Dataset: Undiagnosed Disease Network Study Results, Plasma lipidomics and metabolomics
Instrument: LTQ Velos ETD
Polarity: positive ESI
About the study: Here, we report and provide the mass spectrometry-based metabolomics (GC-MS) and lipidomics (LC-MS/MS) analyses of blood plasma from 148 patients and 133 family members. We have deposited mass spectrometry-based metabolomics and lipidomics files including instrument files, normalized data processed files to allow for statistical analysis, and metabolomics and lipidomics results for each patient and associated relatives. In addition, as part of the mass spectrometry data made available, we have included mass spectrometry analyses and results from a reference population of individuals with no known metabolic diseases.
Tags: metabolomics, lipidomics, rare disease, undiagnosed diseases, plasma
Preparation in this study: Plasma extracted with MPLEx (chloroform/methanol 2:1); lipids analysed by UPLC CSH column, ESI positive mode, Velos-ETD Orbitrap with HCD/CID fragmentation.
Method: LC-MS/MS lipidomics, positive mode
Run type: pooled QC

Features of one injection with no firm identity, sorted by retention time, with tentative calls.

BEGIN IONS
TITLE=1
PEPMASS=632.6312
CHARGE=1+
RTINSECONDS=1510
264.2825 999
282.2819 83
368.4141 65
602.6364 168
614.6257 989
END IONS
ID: The ion is C42H82NO2+. A better scan would help confirm this.

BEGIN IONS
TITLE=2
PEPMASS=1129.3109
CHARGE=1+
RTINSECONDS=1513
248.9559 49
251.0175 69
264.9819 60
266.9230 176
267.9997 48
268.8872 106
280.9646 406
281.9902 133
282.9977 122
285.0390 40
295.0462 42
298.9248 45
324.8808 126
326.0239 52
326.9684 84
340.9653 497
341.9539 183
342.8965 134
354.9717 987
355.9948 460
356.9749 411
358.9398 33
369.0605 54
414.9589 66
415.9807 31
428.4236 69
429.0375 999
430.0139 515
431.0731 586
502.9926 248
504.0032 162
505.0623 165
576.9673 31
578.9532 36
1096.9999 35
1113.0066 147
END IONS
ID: Likely siloxane background ion. A better scan would help confirm this.

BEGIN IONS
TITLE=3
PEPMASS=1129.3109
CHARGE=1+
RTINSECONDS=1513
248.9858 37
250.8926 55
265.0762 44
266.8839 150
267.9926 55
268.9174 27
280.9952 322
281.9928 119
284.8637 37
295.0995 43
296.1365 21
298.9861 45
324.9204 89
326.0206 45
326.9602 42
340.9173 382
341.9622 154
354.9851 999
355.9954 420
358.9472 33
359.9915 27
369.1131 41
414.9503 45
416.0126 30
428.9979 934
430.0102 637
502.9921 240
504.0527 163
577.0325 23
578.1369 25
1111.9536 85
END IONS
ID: Likely siloxane background ion. A better scan would help confirm this.

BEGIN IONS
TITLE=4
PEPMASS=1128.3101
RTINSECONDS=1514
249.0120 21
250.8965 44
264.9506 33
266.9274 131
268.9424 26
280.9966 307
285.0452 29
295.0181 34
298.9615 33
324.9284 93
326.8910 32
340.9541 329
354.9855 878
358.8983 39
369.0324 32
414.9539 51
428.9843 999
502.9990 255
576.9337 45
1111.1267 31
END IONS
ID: Likely siloxane background ion. A better scan would help confirm this.

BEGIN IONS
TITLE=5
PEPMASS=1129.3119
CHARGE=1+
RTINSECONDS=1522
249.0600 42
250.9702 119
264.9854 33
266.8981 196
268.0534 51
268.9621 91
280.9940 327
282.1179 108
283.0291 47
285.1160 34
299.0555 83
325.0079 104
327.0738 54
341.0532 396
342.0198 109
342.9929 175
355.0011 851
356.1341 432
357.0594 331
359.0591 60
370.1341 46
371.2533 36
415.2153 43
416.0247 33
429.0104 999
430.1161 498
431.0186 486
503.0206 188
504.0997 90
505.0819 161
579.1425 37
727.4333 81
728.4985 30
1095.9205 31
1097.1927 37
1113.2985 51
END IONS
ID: Likely siloxane background ion. A better scan would help confirm this.

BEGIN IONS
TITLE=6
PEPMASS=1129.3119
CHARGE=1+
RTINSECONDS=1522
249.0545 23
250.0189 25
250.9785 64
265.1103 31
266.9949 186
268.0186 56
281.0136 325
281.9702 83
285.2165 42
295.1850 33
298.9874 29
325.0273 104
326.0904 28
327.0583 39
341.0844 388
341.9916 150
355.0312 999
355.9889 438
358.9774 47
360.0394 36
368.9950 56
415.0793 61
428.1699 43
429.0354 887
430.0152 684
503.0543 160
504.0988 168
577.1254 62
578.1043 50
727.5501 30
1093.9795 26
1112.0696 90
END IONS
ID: Likely siloxane background ion. A better scan would help confirm this.

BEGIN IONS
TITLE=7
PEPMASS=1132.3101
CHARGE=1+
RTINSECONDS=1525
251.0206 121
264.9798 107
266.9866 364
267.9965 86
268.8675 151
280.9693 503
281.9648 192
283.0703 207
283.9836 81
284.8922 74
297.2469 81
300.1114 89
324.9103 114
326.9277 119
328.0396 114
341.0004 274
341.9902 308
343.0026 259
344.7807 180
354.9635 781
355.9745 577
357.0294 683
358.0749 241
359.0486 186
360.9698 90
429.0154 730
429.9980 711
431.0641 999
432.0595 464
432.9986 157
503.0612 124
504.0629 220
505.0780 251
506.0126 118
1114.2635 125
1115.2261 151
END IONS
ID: Likely siloxane background ion. A better scan would help confirm this.

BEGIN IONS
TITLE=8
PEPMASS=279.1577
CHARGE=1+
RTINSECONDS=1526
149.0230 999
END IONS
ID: Likely formula C16H22O4 ([M+H]+, ion C16H23O4+). Likely class: Benzene and substituted derivatives.
Ranked candidates for C16H22O4 [M+H]+: Dibutyl phthalate, CCCCOC(=O)c1ccccc1C(=O)OCCCC 0.27 | Diisobutyl phthalate, CC(C)COC(=O)c1ccccc1C(=O)OCC(C)C 0.05 | Octyl hydrogen phthalate, CCCCCCCCOC(=O)c1ccccc1C(=O)O 0.05 | not listed 0.63
Peaks: 149.0230 = C8H5O3+

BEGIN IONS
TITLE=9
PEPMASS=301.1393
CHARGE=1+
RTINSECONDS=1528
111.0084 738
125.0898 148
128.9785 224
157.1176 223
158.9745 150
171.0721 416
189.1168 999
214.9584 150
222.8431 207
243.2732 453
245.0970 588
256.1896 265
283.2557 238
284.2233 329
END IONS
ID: Ion formula probably C16H22NaO4+. A better scan would help confirm this.

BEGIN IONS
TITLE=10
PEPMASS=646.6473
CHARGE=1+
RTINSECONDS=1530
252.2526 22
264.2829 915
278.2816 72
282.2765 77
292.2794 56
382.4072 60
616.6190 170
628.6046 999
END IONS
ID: The ion is C43H84NO2+. A better scan would help confirm this.

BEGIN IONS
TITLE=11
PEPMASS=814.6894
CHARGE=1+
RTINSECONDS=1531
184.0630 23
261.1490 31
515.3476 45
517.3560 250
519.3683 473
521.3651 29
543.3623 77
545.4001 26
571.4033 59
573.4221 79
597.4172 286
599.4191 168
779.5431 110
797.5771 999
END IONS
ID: Ion formula probably C51H92NO6+. A better scan would help confirm this. Some main peaks are unassigned, so the spectrum may be mixed.

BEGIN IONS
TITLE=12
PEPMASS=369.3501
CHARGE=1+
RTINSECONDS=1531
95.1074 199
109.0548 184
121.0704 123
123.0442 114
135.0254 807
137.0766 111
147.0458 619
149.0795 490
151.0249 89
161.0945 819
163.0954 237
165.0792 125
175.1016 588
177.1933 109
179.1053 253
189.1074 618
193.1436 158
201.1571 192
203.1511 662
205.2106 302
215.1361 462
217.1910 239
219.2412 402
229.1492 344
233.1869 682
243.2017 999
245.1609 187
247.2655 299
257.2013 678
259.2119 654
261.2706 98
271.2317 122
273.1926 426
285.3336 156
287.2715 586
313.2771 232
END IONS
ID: The ion is C27H45+. A better scan would help confirm this. Some main peaks are unassigned, so the spectrum may be mixed.

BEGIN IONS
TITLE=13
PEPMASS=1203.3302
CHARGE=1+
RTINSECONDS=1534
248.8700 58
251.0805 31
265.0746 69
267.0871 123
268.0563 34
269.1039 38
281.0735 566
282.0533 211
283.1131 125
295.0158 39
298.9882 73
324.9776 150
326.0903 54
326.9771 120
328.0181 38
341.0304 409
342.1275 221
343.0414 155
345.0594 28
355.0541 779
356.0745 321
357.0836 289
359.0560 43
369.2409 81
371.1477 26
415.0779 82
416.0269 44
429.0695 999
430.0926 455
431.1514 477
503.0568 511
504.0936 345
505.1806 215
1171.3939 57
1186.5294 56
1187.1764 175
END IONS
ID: Likely siloxane background ion. A better scan would help confirm this.

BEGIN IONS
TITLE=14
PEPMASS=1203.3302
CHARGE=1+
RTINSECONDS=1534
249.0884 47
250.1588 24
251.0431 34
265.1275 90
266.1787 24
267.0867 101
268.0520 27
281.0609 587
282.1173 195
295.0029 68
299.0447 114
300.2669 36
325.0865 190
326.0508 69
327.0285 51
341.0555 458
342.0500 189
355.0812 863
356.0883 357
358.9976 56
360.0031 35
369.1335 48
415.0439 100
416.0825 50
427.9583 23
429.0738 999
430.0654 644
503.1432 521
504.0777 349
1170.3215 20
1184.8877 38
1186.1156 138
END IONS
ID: Likely siloxane background ion. A better scan would help confirm this.

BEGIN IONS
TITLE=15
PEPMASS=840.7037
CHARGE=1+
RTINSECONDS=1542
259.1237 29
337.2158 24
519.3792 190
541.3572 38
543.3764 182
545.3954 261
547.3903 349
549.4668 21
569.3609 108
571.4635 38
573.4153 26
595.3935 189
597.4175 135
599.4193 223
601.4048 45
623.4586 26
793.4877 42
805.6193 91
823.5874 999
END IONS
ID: Ion formula probably C53H94NO6+. A better scan would help confirm this. Some main peaks are unassigned, so the spectrum may be mixed.

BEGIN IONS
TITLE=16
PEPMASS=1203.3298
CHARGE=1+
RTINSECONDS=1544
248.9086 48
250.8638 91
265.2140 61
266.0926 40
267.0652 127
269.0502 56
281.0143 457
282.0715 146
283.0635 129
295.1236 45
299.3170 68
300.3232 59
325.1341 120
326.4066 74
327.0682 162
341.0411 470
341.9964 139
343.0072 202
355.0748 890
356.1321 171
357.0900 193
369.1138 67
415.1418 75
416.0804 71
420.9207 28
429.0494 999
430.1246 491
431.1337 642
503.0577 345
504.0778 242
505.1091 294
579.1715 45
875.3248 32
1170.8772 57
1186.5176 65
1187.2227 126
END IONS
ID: Likely siloxane background ion. A better scan would help confirm this.
